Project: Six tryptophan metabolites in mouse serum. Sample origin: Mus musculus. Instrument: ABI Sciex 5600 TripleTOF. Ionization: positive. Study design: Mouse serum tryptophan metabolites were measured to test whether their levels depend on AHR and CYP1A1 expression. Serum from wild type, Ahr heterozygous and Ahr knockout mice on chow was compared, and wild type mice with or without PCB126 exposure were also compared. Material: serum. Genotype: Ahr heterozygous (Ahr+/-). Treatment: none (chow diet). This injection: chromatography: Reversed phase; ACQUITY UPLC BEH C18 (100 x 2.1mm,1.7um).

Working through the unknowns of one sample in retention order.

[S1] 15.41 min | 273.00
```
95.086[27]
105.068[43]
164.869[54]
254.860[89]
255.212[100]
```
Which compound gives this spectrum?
Reads as inorganic or metal-containing ion. This scan alone may not settle the call. Confidence 0.78.

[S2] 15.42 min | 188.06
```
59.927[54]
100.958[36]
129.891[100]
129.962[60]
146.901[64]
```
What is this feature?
Reads as inorganic or metal-containing ion. This scan alone may not settle the call. Confidence 0.78.

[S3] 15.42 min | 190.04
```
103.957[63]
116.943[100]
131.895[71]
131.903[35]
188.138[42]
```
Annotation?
Reads as inorganic or metal-containing ion. This scan alone may not settle the call. Confidence 0.78.

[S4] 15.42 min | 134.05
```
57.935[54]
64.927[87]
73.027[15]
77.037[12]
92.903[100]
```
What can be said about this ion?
Reads as inorganic or metal-containing ion. Confidence 0.80.

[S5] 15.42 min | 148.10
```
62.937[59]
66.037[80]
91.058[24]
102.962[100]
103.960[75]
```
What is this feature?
Reads as inorganic or metal-containing ion. This scan alone may not settle the call. Confidence 0.78.

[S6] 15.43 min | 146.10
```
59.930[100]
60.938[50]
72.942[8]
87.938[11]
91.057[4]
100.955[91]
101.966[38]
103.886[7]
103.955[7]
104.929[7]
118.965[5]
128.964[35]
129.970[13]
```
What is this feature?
Reads as inorganic or metal-containing ion. Confidence 0.80.

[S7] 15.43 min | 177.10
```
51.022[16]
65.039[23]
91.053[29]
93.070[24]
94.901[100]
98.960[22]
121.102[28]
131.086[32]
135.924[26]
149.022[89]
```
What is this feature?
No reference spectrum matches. No formula scored well. By mass alone: 93.070 C7H9+.

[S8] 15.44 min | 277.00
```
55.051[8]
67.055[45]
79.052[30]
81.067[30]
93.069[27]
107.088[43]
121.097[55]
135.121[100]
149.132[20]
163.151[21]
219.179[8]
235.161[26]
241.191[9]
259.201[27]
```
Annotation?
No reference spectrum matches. No formula scored well.
